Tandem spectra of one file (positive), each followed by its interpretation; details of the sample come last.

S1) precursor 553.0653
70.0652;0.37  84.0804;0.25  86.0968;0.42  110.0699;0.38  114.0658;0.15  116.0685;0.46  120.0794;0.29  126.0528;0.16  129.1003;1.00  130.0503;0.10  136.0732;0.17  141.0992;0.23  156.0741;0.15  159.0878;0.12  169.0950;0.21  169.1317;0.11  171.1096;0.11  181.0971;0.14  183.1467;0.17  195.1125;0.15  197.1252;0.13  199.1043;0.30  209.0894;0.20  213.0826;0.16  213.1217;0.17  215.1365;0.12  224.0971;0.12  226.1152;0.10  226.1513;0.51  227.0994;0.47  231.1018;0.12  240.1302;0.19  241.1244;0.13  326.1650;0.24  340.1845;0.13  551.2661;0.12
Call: Low-mass fragments fit 86.0968 C5H12N+, 84.0804 C5H10N+, 70.0652 C4H8N+. Observed at 3.7 min.

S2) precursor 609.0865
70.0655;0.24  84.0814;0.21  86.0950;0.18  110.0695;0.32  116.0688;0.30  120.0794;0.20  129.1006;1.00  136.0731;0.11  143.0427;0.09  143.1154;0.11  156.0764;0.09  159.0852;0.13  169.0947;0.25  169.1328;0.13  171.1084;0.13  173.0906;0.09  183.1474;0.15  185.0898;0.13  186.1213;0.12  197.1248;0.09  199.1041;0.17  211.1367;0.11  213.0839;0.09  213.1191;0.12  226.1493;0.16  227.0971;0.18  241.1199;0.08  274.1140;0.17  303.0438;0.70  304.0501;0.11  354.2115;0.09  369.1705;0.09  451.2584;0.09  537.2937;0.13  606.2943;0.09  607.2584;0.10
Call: Low-mass fragments fit 116.0688 C5H10NO2+, 86.0950 C5H12N+, 84.0814 C5H10N+, 70.0655 C4H8N+. Observed at 3.8 min.

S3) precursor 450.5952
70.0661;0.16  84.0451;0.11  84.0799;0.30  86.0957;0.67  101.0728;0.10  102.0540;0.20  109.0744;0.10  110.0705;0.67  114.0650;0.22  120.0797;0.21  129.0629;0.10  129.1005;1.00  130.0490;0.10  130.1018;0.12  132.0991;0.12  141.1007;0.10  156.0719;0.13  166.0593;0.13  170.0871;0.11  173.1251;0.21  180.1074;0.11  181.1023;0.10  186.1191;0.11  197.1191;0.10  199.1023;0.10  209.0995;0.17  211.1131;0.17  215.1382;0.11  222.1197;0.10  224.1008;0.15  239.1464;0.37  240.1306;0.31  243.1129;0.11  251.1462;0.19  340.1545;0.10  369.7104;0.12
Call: Low-mass fragments fit 130.0490 C5H8NO3+, 114.0650 C4H8N3O+, 102.0540 C4H8NO2+, 86.0957 C5H12N+, 84.0799 C5H10N+, 84.0451 C4H6NO+, 70.0661 C4H8N+. Observed at 3.8 min.

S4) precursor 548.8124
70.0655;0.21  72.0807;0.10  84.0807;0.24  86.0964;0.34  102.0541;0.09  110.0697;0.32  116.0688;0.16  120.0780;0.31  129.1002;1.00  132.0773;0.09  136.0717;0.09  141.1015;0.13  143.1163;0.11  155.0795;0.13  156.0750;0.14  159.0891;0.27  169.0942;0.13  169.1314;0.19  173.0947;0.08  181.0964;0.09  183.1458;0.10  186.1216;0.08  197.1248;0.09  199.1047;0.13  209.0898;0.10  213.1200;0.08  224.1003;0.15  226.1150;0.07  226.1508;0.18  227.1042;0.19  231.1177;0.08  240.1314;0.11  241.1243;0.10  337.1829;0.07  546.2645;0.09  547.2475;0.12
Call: Low-mass fragments fit 116.0688 C5H10NO2+, 102.0541 C4H8NO2+, 86.0964 C5H12N+, 84.0807 C5H10N+, 72.0807 C4H10N+, 70.0655 C4H8N+. Observed at 3.8 min.

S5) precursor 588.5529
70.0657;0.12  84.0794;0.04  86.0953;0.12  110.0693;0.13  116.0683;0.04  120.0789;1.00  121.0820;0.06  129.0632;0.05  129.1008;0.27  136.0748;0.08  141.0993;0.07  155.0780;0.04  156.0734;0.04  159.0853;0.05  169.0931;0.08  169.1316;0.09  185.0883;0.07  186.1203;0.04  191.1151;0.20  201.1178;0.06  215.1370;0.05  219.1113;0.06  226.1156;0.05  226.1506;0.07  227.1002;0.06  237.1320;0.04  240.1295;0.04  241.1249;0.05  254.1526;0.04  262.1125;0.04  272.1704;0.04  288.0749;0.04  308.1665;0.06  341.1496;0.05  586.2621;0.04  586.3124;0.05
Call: Low-mass fragments fit 86.0953 C5H12N+, 70.0657 C4H8N+. Candidate ion formulas, none certain: C35H74NO5+ (score 0.26, explains 37%). Observed at 3.8 min.

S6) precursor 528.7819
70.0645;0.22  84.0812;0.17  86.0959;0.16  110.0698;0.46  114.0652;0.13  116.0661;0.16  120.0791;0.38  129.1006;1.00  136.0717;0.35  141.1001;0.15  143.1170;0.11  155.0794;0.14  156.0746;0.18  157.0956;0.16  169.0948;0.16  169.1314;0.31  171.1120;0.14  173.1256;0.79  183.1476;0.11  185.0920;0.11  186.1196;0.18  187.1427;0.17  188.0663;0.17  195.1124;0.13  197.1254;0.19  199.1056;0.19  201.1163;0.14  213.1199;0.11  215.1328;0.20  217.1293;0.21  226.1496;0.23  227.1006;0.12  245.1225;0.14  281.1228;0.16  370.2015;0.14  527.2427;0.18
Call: Low-mass fragments fit 86.0959 C5H12N+, 84.0812 C5H10N+, 70.0645 C4H8N+. Observed at 3.8 min.

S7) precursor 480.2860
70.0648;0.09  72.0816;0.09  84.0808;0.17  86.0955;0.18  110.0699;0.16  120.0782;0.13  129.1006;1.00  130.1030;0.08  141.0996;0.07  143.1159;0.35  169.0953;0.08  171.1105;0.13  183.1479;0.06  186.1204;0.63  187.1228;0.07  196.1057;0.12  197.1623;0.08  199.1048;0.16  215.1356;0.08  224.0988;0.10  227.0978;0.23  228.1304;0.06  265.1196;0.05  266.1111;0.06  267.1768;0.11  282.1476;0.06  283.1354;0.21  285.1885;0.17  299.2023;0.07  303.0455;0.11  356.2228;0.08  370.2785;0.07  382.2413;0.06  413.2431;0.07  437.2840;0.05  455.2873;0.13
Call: Low-mass fragments fit 86.0955 C5H12N+, 84.0808 C5H10N+, 72.0816 C4H10N+, 70.0648 C4H8N+. Observed at 3.8 min.

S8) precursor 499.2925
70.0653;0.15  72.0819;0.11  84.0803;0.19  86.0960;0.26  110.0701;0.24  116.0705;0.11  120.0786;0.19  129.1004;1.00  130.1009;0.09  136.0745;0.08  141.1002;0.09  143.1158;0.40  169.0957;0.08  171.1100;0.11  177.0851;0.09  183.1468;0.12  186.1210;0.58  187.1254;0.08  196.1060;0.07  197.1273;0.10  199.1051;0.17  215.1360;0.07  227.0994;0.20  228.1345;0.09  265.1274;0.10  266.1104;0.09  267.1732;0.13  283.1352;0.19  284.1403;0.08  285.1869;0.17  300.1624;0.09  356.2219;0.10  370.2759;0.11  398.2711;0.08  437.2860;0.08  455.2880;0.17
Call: Low-mass fragments fit 116.0705 C5H10NO2+, 86.0960 C5H12N+, 84.0803 C5H10N+, 70.0653 C4H8N+. Observed at 3.8 min.

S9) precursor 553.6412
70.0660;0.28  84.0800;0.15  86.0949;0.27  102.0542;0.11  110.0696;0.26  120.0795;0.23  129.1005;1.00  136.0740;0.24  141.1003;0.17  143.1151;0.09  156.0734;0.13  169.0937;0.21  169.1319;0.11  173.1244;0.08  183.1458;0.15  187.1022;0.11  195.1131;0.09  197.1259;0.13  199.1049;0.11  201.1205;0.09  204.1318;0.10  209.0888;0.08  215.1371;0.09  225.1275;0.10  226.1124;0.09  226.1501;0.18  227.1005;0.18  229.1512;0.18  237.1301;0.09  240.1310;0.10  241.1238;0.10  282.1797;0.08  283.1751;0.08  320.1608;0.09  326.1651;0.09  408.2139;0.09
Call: Low-mass fragments fit 102.0542 C4H8NO2+, 86.0949 C5H12N+, 84.0800 C5H10N+, 70.0660 C4H8N+. Observed at 3.8 min.

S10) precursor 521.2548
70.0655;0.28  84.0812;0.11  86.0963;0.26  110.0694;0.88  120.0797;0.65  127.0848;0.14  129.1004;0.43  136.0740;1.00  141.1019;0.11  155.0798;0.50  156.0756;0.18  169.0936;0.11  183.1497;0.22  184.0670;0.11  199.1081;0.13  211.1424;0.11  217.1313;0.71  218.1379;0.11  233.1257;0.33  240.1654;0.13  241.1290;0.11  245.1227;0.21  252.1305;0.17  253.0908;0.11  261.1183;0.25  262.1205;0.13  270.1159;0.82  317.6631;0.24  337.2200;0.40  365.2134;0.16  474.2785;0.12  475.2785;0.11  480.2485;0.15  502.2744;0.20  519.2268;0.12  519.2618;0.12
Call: Low-mass fragments fit 86.0963 C5H12N+, 84.0812 C5H10N+, 70.0655 C4H8N+. Observed at 3.8 min.

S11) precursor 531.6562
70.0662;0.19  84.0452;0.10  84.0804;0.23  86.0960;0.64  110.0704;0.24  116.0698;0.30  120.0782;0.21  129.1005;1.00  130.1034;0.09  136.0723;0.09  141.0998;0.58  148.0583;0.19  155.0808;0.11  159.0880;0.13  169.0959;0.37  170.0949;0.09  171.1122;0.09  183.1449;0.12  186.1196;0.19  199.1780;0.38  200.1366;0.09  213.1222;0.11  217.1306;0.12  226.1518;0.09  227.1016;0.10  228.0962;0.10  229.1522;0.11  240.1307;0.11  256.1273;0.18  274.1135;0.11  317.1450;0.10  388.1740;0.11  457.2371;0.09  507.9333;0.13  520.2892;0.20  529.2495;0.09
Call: Low-mass fragments fit 116.0698 C5H10NO2+, 86.0960 C5H12N+, 84.0804 C5H10N+, 84.0452 C4H6NO+. Observed at 3.9 min.

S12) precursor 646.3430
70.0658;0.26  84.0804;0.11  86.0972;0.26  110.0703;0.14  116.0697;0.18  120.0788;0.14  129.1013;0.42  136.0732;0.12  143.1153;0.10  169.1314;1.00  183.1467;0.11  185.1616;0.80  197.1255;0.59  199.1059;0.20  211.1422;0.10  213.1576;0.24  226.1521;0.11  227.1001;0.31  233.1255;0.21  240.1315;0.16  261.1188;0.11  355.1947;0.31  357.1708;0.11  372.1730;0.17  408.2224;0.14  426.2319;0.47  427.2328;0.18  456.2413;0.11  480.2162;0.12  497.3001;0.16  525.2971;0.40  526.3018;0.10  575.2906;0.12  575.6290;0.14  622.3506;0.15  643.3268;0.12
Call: Low-mass fragments fit 116.0697 C5H10NO2+, 86.0972 C5H12N+, 84.0804 C5H10N+, 70.0658 C4H8N+. Observed at 3.9 min.

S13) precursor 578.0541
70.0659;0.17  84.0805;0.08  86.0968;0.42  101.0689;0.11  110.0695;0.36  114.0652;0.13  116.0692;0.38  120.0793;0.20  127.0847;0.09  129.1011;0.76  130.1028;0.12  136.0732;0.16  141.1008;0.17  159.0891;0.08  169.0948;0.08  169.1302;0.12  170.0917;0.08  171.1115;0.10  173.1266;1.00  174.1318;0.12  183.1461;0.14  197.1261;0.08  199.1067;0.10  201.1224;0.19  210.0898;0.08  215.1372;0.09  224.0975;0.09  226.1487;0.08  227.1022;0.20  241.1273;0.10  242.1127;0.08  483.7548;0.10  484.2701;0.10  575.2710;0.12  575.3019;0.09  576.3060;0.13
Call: Low-mass fragments fit 116.0692 C5H10NO2+, 86.0968 C5H12N+, 84.0805 C5H10N+, 70.0659 C4H8N+. Observed at 3.9 min.

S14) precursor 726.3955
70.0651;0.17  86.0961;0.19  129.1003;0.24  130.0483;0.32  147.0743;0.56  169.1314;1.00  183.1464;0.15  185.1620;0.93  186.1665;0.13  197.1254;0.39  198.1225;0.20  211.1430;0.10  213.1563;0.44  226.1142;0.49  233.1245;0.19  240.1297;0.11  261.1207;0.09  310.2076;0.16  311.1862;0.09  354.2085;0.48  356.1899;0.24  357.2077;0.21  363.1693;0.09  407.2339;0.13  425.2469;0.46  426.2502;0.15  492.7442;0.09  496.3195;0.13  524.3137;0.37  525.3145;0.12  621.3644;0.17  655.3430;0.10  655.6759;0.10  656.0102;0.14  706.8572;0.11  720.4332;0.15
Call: Low-mass fragments fit 86.0961 C5H12N+, 70.0651 C4H8N+. Observed at 3.9 min.

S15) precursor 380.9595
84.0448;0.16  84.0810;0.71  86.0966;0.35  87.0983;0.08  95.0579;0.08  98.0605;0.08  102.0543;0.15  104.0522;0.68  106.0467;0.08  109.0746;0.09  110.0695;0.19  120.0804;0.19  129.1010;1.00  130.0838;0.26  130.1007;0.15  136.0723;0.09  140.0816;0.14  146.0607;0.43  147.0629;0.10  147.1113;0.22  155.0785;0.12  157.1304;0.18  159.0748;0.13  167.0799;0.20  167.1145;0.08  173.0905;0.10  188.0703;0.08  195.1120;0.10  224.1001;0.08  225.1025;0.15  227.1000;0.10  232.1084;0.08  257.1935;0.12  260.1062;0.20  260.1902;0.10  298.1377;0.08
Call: Low-mass fragments fit 147.1113 C6H15N2O2+, 120.0804 C8H10N+, 102.0543 C4H8NO2+, 98.0605 C5H8NO+, 86.0966 C5H12N+, 84.0810 C5H10N+, 84.0448 C4H6NO+. Observed at 3.9 min.

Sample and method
Source given for the study: food metagenome
MS platform: maXis
Material: spiced, cooked chicken in chicken biryani
Method: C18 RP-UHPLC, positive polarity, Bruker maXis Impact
Extract: ethanol
Study: GFOP - Food - Plate5 meat
